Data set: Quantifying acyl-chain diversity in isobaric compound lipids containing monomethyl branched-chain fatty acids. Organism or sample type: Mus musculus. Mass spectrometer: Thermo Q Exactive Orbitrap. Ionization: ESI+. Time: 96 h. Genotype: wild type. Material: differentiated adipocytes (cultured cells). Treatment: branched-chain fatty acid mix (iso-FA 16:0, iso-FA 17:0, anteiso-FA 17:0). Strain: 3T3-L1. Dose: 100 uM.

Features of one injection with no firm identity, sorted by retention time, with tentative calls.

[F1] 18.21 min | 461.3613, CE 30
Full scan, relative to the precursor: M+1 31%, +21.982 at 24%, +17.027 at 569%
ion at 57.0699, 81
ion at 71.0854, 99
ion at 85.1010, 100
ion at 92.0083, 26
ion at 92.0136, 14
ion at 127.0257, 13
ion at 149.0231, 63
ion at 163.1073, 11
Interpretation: Tentatively CC(C)CCCCCCCCOC(=O)c1ccccc1C(=O)OCCCCCCCC(C)C or a related isomer (C29H48O4, [M+H]+). Class: Benzene and substituted derivatives.
Peaks: 149.0231 = C8H5O3+ | 85.1010 = C6H13+ | 71.0854 = C5H11+ | 57.0699 = C4H9+
Candidates for C29H48O4 [M+H]+, with the chance of each: CC(C)CCCCCCCCOC(=O)c1ccccc1C(=O)OCCCCCCCC(C)C: 0.16 | 1-O-decyl 2-O-undecyl benzene-1,2-dicarboxylate, CCCCCCCCCCCOC(=O)c1ccccc1C(=O)OCCCCCCCCCC: 0.08 | CC(C)CCCCCCCCCCOC(=O)c1ccccc1C(=O)OCCCCCC(C)C: 0.05 | 1-O-decyl 2-O-(9-methyldecyl) benzene-1,2-dicarboxylate, CCCCCCCCCCOC(=O)c1ccccc1C(=O)OCCCCCCCCC(C)C: 0.04 | 2-O-(8-methylnonyl) 1-O-undecyl benzene-1,2-dicarboxylate, CCCCCCCCCCCOC(=O)c1ccccc1C(=O)OCCCCCCCC(C)C: 0.03 | other: 0.64

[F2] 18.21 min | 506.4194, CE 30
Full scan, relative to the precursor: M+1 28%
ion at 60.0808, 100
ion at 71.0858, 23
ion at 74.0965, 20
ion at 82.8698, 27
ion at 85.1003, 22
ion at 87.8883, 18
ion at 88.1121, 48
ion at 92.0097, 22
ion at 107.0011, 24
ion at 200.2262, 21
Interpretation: The ion is C31H56NO4+. This scan alone may not settle the call.
Peaks: 85.1003 = C6H13+ | 71.0858 = C5H11+

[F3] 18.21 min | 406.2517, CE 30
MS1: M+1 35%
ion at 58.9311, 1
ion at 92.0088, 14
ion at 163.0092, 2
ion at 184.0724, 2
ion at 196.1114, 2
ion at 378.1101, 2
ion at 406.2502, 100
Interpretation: Best ion formula, uncertain: C30H32N+. This scan alone may not settle the call.

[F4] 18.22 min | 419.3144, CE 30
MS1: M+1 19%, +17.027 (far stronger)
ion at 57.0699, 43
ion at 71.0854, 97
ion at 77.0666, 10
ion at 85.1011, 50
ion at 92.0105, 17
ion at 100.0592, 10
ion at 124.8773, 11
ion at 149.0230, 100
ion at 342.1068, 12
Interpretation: Ion C26H43O4+, likely [M+H]+ of C26H42O4; structure open. Class: Benzene and substituted derivatives.
Peaks: 149.0230 = C8H5O3+ | 85.1011 = C6H13+ | 71.0854 = C5H11+ | 57.0699 = C4H9+
Candidates for C26H42O4 [M+H]+, with the chance of each: Diisononyl phthalate, CC(C)CCCCCCOC(=O)c1ccccc1C(=O)OCCCCCCC(C)C: 0.30 | Bis(3,5,5-trimethylhexyl) phthalate, CC(CCOC(=O)c1ccccc1C(=O)OCCC(C)CC(C)(C)C)CC(C)(C)C: 0.05 | bis(2,4-dimethylheptyl) benzene-1,2-dicarboxylate, CCCC(C)CC(C)COC(=O)c1ccccc1C(=O)OCC(C)CC(C)CCC: 0.03 | other: 0.62

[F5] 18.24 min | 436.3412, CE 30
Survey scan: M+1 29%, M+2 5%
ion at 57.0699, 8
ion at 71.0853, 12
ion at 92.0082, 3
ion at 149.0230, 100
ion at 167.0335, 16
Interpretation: Ion C26H46NO4+, likely [M+NH4]+ of C26H42O4; structure open.
Peaks: 167.0335 = C8H7O4+ | 149.0230 = C8H5O3+ | 71.0853 = C5H11+ | 57.0699 = C4H9+
Candidates for C26H42O4 [M+NH4]+, with the chance of each: Dinonyl phthalate, CCCCCCCCCOC(=O)c1ccccc1C(=O)OCCCCCCCCC: 0.11 | Octyl decyl phthalate, CCCCCCCCCCOC(=O)c1ccccc1C(=O)OCCCCCCCC: 0.05 | 1-O-heptyl 2-O-undecyl benzene-1,2-dicarboxylate, CCCCCCCCCCCOC(=O)c1ccccc1C(=O)OCCCCCCC: 0.04 | bis(2-ethylheptyl) benzene-1,2-dicarboxylate, CCCCCC(CC)COC(=O)c1ccccc1C(=O)OCC(CC)CCCCC: 0.03 | other: 0.77

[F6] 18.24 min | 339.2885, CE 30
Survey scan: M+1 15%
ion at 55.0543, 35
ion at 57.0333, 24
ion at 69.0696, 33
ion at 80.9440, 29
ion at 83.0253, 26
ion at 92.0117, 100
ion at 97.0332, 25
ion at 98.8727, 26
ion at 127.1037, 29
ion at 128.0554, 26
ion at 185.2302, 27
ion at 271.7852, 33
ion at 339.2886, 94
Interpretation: The ion is C21H39O3+. This scan alone may not settle the call. Some main peaks are unassigned, so the spectrum may be mixed.

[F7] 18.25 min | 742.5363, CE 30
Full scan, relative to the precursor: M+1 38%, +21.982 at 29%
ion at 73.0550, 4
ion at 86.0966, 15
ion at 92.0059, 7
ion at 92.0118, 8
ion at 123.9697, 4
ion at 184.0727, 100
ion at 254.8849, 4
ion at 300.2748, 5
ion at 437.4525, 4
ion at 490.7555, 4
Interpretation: The ion is C41H77NO8P+. Class: Glycerophospholipids. This scan alone may not settle the call.
Peaks: 184.0727 = C5H15NO4P+ | 86.0966 = C5H12N+

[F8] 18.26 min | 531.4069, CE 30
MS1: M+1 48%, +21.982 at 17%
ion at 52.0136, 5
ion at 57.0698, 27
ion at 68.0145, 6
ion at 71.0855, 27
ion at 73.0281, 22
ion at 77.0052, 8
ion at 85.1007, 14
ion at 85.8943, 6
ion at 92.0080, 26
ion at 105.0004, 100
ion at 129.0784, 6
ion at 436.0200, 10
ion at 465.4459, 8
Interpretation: Best ion formula, uncertain: C30H59O5S+.
Peaks: 105.0004 = C3H5O2S+ | 85.1007 = C6H13+ | 77.0052 = C2H5OS+ | 73.0281 = C3H5O2+ | 71.0855 = C5H11+ | 57.0698 = C4H9+
Candidates for C30H58O5S [M+H]+, with the chance of each: Didodecyl 3,3'-sulphinylbispropionate, CCCCCCCCCCCCOC(=O)CC[S+]([O-])CCC(=O)OCCCCCCCCCCCC: 0.28 | CCCCCCCCCCCCOC(=O)CCSCCC(=O)OCCCCCCCCCCCCO (in silico): 0.03 | other: 0.69

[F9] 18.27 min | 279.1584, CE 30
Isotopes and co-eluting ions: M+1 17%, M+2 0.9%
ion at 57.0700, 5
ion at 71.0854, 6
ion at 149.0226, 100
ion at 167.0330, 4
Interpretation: [M+H]+ of C16H22O4; best candidate, uncertain: MEHP, CCCCC(CC)COC(=O)c1ccccc1C(=O)O.
Peaks: 167.0330 = C8H7O4+ | 149.0226 = C8H5O3+ | 71.0854 = C5H11+ | 57.0700 = C4H9+
Candidates for C16H22O4 [M+H]+, with the chance of each: MEHP, CCCCC(CC)COC(=O)c1ccccc1C(=O)O: 0.67 | Octyl hydrogen phthalate, CCCCCCCCOC(=O)c1ccccc1C(=O)O: 0.04 | other: 0.29

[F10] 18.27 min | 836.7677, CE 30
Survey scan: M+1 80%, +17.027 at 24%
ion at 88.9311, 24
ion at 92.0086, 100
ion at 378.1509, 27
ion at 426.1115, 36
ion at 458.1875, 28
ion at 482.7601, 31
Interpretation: Best ion formula, uncertain: C52H102NO6+. This scan alone may not settle the call. Some main peaks are unassigned, so the spectrum may be mixed.

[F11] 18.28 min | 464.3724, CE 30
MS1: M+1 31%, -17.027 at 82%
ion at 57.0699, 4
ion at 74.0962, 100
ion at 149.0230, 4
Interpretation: Best ion formula, uncertain: C28H50NO4+.
Peaks: 149.0230 = C8H5O3+ | 74.0962 = C4H12N+ | 57.0699 = C4H9+

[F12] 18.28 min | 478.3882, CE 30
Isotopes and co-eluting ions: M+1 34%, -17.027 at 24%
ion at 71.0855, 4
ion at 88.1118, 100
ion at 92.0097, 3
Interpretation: Best ion formula, uncertain: C29H52NO4+.
Peaks: 88.1118 = C5H14N+ | 71.0855 = C5H11+

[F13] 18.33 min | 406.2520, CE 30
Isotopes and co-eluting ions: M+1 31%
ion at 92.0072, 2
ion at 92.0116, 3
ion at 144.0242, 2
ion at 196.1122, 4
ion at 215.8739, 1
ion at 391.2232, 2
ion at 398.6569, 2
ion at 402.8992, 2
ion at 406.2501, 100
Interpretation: [M+H]+ of C30H31N; best candidate, uncertain: diAMS, CC(C)(c1ccccc1)c1ccc(Nc2ccc(C(C)(C)c3ccccc3)cc2)cc1.

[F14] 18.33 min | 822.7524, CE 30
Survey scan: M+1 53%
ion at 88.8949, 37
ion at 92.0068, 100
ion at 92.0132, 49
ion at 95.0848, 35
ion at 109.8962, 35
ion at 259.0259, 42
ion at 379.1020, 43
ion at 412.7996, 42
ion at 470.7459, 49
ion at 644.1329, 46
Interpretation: The ion is C51H100NO6+. This scan alone may not settle the call. Some main peaks are unassigned, so the spectrum may be mixed.

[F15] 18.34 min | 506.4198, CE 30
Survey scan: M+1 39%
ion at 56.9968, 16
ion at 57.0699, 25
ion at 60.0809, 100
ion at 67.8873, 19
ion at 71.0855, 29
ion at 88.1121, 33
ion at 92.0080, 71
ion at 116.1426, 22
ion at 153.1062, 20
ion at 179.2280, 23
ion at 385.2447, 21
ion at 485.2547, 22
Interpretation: The ion is C31H56NO4+. This scan alone may not settle the call.
Peaks: 71.0855 = C5H11+ | 57.0699 = C4H9+ | 56.9968 = C2HO2+
